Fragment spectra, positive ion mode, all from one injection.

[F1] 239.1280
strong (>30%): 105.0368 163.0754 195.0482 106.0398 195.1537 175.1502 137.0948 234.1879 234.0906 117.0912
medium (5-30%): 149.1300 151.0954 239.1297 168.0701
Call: The ion is C13H19O4+. This scan alone may not settle the call. Some main peaks are unassigned, so the spectrum may be mixed. It comes off at 6.9 min.

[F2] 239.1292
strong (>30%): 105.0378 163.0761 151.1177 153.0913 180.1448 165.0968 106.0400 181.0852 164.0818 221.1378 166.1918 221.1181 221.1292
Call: Ion formula probably C13H19O4+. This scan alone may not settle the call. It comes off at 6.9 min.

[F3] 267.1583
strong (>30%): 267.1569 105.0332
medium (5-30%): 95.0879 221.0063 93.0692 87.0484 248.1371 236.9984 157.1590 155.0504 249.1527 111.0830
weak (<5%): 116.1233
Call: Ion formula probably C15H23O4+. Possibly formed in the source. It comes off at 7.1 min.

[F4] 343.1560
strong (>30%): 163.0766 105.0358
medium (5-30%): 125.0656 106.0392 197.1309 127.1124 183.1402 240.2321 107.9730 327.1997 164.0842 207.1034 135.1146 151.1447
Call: The ion is C20H23O5+. This scan alone may not settle the call. It comes off at 7.1 min.

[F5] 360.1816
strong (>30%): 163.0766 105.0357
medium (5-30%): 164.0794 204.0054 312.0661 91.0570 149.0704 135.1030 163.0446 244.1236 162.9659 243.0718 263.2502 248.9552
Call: The ion is C20H26NO5+. This scan alone may not settle the call. It comes off at 7.2 min.

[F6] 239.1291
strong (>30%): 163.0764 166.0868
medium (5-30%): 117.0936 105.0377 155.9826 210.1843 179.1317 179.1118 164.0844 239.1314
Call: The ion is C13H19O4+. This scan alone may not settle the call. It comes off at 7.2 min.

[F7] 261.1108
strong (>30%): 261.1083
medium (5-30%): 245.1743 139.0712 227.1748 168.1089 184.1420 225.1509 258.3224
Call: Ion formula probably C13H18NaO4+. This ion alone may not settle the call. It comes off at 7.2 min.

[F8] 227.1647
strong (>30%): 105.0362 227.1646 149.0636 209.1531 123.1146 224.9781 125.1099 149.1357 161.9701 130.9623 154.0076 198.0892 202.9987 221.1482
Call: Ion formula probably C13H23O3+. Some main peaks are unassigned, so the spectrum may be mixed. It comes off at 7.3 min.

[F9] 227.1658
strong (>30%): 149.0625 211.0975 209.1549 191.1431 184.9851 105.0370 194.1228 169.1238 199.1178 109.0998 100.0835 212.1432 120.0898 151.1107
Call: Ion formula probably C13H23O3+. This scan alone may not settle the call. Some main peaks are unassigned, so the spectrum may be mixed. It comes off at 7.3 min.

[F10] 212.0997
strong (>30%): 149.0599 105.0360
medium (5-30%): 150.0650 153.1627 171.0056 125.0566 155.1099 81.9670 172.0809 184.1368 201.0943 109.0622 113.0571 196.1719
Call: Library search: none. No formula scored well. It comes off at 7.5 min.

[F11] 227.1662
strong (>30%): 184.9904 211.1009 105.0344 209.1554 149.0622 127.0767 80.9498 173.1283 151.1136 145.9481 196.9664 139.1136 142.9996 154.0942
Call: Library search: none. No formula scored well. Precursor loses H2O to 209.1554. It comes off at 7.6 min.

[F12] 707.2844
strong (>30%): 365.1361 366.1403
medium (5-30%): 409.0567 365.1880 338.1119 257.0683 544.0102 226.9861 704.5699 209.0818 703.5800 367.1953 [C16H31O9+] 513.2766 385.0164
Call: Ion formula probably C40H44NaO10+. This ion alone may not settle the call. It comes off at 7.6 min.

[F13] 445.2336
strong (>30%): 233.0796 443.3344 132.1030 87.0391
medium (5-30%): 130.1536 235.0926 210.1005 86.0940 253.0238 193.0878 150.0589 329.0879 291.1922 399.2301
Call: Ion formula probably C24H33N2O6+. It comes off at 7.6 min.

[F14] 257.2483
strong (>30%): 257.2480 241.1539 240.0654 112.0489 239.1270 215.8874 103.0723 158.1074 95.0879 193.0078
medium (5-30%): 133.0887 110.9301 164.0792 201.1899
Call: Ion formula probably C16H33O2+. Some main peaks are unassigned, so the spectrum may be mixed. It comes off at 7.7 min.

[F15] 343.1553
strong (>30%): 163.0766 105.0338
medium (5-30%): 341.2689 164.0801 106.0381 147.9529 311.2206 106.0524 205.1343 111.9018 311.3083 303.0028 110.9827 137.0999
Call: The ion is C20H23O5+. It comes off at 7.8 min.

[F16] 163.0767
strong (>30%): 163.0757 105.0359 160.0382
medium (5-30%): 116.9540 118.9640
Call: Ion formula probably C10H11O2+. Possibly formed in the source. It comes off at 7.8 min.

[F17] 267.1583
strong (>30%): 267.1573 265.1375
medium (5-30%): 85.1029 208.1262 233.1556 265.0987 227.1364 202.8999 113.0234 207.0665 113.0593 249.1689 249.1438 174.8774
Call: Ion formula probably C15H23O4+. This scan alone may not settle the call. It comes off at 7.8 min.

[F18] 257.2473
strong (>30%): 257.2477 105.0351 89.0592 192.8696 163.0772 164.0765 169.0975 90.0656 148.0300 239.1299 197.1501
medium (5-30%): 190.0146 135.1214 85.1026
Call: Ion formula probably C16H33O2+. Some main peaks are unassigned, so the spectrum may be mixed. It comes off at 7.9 min.

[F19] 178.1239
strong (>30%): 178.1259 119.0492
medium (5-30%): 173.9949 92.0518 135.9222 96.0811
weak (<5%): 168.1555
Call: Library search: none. No formula scored well. Precursor loses C3H9N to 119.0492. Low-mass fragments fit 96.0811 C6H10N+. It comes off at 7.9 min.

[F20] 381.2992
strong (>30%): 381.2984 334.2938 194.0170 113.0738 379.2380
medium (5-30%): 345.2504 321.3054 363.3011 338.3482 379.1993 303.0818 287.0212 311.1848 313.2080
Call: Ion formula probably C21H42NaO4+. This ion alone may not settle the call. Some main peaks are unassigned, so the spectrum may be mixed. It comes off at 7.9 min.

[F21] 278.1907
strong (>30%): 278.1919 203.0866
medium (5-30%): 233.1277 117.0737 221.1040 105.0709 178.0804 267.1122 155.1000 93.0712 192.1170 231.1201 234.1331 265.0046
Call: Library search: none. No formula scored well. It comes off at 7.9 min.

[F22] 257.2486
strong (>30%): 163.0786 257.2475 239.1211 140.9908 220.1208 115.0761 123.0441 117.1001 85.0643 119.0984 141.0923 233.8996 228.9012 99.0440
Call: Ion formula probably C16H33O2+. This scan alone may not settle the call. Some main peaks are unassigned, so the spectrum may be mixed. It comes off at 8.0 min.

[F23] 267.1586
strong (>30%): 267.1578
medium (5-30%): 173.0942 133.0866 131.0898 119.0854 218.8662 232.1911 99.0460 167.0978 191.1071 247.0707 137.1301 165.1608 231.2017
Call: Ion formula probably C15H23O4+. This scan alone may not settle the call. It comes off at 8.0 min.

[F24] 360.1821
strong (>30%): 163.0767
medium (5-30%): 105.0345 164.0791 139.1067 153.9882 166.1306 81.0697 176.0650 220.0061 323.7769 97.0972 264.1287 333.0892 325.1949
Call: Ion formula probably C20H26NO5+. It comes off at 8.3 min.

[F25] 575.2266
strong (>30%): 337.1064 [C20H17O5+] 365.1377 [C22H21O5+] 261.1109 [C15H17O4+] 366.1460 [C22H22O5+•] 262.1144
medium (5-30%): 338.1090 203.0925 446.3277 443.7529 221.1486 144.9867 565.4265 350.8987 263.1635 [C16H23O3+]
Call: Ion formula probably C31H36NaO9+. This scan alone may not settle the call. It comes off at 8.3 min.

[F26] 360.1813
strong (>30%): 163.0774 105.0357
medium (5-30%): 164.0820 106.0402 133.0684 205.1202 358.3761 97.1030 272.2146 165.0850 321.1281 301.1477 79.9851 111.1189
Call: The ion is C20H26NO5+. Some main peaks are unassigned, so the spectrum may be mixed. It comes off at 8.3 min.

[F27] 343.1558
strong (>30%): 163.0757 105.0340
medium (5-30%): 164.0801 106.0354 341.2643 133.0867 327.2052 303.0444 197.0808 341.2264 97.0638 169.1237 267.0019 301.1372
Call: Ion formula probably C20H23O5+. It comes off at 8.4 min.

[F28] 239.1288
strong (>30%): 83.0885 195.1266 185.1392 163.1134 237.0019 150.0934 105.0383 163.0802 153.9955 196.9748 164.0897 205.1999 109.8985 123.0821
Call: Ion formula probably C13H19O4+. This spectrum alone may not be enough to confirm it. Some main peaks are unassigned, so the spectrum may be mixed. It comes off at 8.4 min.

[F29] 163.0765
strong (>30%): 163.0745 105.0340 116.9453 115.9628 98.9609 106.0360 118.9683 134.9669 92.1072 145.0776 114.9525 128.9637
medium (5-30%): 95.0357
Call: Ion formula probably C10H11O2+. This scan alone may not settle the call. Some main peaks are unassigned, so the spectrum may be mixed. It comes off at 8.5 min.

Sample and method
Organism: Homo sapiens
Instrument: maXis
Preparation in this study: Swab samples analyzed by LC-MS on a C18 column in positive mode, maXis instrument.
Sample: method: C18 column, positive mode, maXis; material: skin swab, navel
Study: Surferbiome London
Repository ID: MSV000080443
